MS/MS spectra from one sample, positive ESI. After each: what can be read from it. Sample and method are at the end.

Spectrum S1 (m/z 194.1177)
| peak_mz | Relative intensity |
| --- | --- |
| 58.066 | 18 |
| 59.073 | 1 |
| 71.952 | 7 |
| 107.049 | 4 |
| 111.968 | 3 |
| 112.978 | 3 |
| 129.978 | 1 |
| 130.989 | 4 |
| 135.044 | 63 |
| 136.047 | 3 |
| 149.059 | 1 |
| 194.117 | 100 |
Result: Ion C11H16NO2+, likely [M]+ of C11H16NO2; structure open. Observed at 170 s.
Chance of each structure for C11H16NO2 [M]+: (4-carboxyphenyl)methyl-trimethylazanium, C[N+](C)(C)Cc1ccc(C(=O)O)cc1 48% | (3-carboxyphenyl)methyl-trimethylazanium, C[N+](C)(C)Cc1cccc(C(=O)O)c1 3% | none of these 49%
Peak formulas, by exact mass: 58.066 C3H8N+ | 107.049 C7H7O+ (C4H9NO lost) | 135.044 C8H7O2+ (C3H9N lost) | 194.117 C11H16NO2+ precursor

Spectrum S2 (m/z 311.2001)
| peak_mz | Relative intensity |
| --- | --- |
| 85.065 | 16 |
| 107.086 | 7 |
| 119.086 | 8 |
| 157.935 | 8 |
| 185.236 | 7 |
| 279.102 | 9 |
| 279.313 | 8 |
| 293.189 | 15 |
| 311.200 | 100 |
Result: Ion C21H27O2+, likely [M+H]+ of C21H26O2; structure open. Observed at 172 s.
Chance of each structure for C21H26O2 [M+H]+: CC(=O)C1CCC2=C3C=CC4=CC(=O)CCC4(C)C3CCC21C 38% | CC12CCC3C4CCC(=O)C=C4C=CC3C1CCC21C=CCO1 6% | CC12CCC3C4=C(C=CC3C1CCC21C=CCO1)CC(=O)CC4 5% | none of these 51%
Peak formulas, by exact mass: 85.065 C5H9O+ | 107.086 C8H11+ | 119.086 C9H11+ | 293.189 C21H25O+ (H2O lost) | 311.200 C21H27O2+ precursor

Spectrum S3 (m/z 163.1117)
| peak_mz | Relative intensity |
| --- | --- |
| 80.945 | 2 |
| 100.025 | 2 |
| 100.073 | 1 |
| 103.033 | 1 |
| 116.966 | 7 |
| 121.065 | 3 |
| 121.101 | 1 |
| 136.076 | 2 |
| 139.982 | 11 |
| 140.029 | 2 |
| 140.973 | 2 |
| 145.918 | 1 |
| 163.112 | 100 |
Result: Ion formula probably C11H15O+. A better scan would help confirm this. Observed at 177 s.

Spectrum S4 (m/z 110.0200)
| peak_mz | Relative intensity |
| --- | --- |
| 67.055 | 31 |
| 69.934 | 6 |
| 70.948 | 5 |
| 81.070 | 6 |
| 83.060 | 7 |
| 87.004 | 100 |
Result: Reads as magnesium adduct ion (MgC2H4N3O+). A better scan would help confirm this. Observed at 181 s.

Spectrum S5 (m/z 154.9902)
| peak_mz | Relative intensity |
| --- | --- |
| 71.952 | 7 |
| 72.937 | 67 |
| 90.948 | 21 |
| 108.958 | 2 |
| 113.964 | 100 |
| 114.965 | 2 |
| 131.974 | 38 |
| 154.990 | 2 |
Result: Likely inorganic or metal-containing ion. Observed at 183 s.

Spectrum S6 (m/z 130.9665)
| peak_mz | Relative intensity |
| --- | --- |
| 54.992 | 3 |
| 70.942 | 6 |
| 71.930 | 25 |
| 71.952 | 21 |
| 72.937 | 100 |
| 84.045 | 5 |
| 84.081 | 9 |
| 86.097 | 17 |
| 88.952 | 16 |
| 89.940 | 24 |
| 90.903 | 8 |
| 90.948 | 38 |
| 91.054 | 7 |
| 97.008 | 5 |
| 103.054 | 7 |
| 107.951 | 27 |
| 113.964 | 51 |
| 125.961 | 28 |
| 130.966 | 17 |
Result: Likely inorganic or metal-containing ion. Observed at 184 s.

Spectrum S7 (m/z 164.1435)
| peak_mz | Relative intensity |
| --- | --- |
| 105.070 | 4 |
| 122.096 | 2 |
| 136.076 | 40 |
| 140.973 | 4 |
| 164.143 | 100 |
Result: Ion formula probably C11H18N+. Observed at 186 s.

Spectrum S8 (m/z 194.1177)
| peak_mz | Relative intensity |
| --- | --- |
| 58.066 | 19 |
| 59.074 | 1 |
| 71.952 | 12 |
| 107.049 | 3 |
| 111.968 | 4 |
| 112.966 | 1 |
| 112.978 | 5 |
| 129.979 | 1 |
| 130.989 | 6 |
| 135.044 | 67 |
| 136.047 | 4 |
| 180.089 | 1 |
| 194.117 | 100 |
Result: Ion C11H16NO2+, likely [M]+ of C11H16NO2; structure open. Observed at 190 s.
Chance of each structure for C11H16NO2 [M]+: (4-carboxyphenyl)methyl-trimethylazanium, C[N+](C)(C)Cc1ccc(C(=O)O)cc1 48% | (3-carboxyphenyl)methyl-trimethylazanium, C[N+](C)(C)Cc1cccc(C(=O)O)c1 3% | none of these 49%
Peak formulas, by exact mass: 58.066 C3H8N+ | 107.049 C7H7O+ (C4H9NO lost) | 135.044 C8H7O2+ (C3H9N lost) | 194.117 C11H16NO2+ precursor

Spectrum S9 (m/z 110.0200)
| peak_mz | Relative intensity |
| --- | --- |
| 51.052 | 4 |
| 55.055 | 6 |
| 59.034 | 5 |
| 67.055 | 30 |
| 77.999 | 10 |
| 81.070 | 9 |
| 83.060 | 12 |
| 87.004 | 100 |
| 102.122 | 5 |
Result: Reads as magnesium adduct ion (MgC2H4N3O+). A better scan would help confirm this. Observed at 194 s.

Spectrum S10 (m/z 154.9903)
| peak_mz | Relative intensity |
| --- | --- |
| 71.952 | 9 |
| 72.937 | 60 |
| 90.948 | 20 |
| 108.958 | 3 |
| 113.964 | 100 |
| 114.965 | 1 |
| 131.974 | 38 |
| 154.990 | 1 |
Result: Likely inorganic or metal-containing ion. Observed at 194 s.

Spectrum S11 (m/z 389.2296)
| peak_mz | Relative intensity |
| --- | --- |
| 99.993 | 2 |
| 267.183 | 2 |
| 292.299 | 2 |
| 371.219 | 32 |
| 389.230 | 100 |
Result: Ion C21H34NaO5+, likely [M+Na]+ of C21H34O5; structure open. Observed at 196 s.
Chance of each structure for C21H34O5 [M+Na]+: Arbaprostil, CCCCCC(C)(O)C=CC1C(O)CC(=O)C1CC=CCCCC(=O)O 32% | 15(R)-15-methyl Prostaglandin D2, CCCCCC(C)(O)C=CC1C(=O)CC(O)C1CC=CCCCC(=O)O 3% | none of these 65%
Peak formulas, by exact mass: 371.219 C21H32NaO4+ (H2O lost) | 389.230 C21H34NaO5+ precursor

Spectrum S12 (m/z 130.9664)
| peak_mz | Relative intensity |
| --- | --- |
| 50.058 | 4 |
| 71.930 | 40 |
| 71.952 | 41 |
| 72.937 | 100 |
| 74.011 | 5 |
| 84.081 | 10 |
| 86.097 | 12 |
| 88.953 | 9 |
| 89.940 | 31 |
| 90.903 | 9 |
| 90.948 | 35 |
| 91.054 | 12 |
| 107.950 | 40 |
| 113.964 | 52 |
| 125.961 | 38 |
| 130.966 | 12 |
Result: Likely inorganic or metal-containing ion. Observed at 198 s.

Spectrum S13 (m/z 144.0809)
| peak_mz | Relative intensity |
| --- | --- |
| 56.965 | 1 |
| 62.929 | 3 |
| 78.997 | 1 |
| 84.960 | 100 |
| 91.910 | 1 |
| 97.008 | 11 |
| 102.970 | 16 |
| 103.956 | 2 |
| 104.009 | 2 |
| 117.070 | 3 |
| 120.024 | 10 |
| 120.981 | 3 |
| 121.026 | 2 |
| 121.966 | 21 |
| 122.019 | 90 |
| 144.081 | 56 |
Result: The ion is C10H10N+. May be an in-source fragment. Some main peaks are unassigned, so the spectrum may be mixed. Observed at 201 s.

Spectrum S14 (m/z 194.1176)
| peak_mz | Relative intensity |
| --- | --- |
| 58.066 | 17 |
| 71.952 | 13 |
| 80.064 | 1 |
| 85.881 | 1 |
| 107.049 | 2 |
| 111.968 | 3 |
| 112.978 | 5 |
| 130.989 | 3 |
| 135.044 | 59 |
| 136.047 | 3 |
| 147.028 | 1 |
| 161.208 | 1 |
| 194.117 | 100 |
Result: Ion C11H16NO2+, likely [M]+ of C11H16NO2; structure open. Observed at 202 s.
Chance of each structure for C11H16NO2 [M]+: (4-carboxyphenyl)methyl-trimethylazanium, C[N+](C)(C)Cc1ccc(C(=O)O)cc1 48% | (3-carboxyphenyl)methyl-trimethylazanium, C[N+](C)(C)Cc1cccc(C(=O)O)c1 3% | none of these 49%
Peak formulas, by exact mass: 58.066 C3H8N+ | 107.049 C7H7O+ (C4H9NO lost) | 135.044 C8H7O2+ (C3H9N lost) | 194.117 C11H16NO2+ precursor

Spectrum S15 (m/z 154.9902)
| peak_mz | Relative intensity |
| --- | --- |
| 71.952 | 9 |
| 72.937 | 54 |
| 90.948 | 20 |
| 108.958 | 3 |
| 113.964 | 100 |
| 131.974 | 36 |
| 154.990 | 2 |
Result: Likely inorganic or metal-containing ion. Observed at 205 s.

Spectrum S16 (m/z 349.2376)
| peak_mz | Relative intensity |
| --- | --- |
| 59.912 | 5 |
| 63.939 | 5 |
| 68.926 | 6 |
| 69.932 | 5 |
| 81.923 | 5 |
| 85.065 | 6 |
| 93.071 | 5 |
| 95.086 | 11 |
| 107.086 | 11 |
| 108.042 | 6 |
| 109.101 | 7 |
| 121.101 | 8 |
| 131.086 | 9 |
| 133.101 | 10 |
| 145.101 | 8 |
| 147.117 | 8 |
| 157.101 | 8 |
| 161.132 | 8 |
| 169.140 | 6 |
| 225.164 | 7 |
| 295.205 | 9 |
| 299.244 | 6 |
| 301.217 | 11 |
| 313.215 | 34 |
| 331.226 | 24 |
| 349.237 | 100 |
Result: Ion C21H33O4+, likely [M+H]+ of C21H32O4; structure open. Observed at 208 s.
Chance of each structure: Alfadolone, CC12CC(=O)C3C(CCC4CC(O)CCC43C)C1CCC2C(=O)CO as [M+H]+ 48% | CC12CCC(O)CC1CCC1C2C(O)CC2(C)C1CCC2(O)C(=O)CO as [M+H-H2O]+ 16% | CC(=O)C1CCC2C1(C)CCC1C23CCC2(O)CC(O)CCC12CO3 as [M+H]+ 8% | CC(=O)C1CCC2C3CCC4CC(O)C(O)CC4(C)C3C(=O)CC12C as [M+H]+ 6% | CC(=O)C1(O)CCC2C3CCC4CC(O)CCC4(C)C3C(=O)CC21C as [M+H]+ 4% | none of these 18%
Peak formulas, by exact mass: 85.065 C5H9O+ | 93.071 C7H9+ | 95.086 C7H11+ | 107.086 C8H11+ | 109.101 C8H13+ | 121.101 C9H13+ | 131.086 C10H11+ | 133.101 C10H13+ | 145.101 C11H13+ | 147.117 C11H15+ | 157.101 C12H13+ | 161.132 C12H17+ | 295.205 C21H27O+ (3 H2O lost) | 301.217 C20H29O2+ (CH4O2 lost) | 331.226 C21H31O3+ (H2O lost) | 349.237 C21H33O4+ precursor

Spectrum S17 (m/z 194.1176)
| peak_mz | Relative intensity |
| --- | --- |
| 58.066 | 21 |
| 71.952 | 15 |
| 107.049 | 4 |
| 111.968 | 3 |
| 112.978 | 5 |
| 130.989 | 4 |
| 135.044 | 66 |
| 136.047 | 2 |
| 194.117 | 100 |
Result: Ion C11H16NO2+, likely [M]+ of C11H16NO2; structure open. Observed at 212 s.
Chance of each structure for C11H16NO2 [M]+: (4-carboxyphenyl)methyl-trimethylazanium, C[N+](C)(C)Cc1ccc(C(=O)O)cc1 48% | (3-carboxyphenyl)methyl-trimethylazanium, C[N+](C)(C)Cc1cccc(C(=O)O)c1 3% | none of these 49%
Peak formulas, by exact mass: 58.066 C3H8N+ | 107.049 C7H7O+ (C4H9NO lost) | 135.044 C8H7O2+ (C3H9N lost) | 194.117 C11H16NO2+ precursor

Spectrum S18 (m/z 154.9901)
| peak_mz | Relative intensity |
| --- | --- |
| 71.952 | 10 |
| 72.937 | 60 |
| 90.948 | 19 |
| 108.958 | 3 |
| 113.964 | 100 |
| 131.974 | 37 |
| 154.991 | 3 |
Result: Likely inorganic or metal-containing ion. Observed at 221 s.

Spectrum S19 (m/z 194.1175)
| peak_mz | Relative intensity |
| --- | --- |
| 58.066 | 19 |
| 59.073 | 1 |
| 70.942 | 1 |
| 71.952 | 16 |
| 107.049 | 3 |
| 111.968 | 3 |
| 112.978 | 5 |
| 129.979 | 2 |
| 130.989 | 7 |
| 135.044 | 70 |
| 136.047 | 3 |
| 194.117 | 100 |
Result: Ion C11H16NO2+, likely [M]+ of C11H16NO2; structure open. Observed at 222 s.
Chance of each structure for C11H16NO2 [M]+: (4-carboxyphenyl)methyl-trimethylazanium, C[N+](C)(C)Cc1ccc(C(=O)O)cc1 48% | (3-carboxyphenyl)methyl-trimethylazanium, C[N+](C)(C)Cc1cccc(C(=O)O)c1 3% | none of these 49%
Peak formulas, by exact mass: 58.066 C3H8N+ | 107.049 C7H7O+ (C4H9NO lost) | 135.044 C8H7O2+ (C3H9N lost) | 194.117 C11H16NO2+ precursor

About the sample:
Organism: Rattus
MS platform: Q Exactive
Preparation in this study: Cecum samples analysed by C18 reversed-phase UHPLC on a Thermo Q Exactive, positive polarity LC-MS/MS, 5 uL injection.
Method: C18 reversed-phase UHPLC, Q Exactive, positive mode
Material: cecum
Project: SEED - Rat Cecum
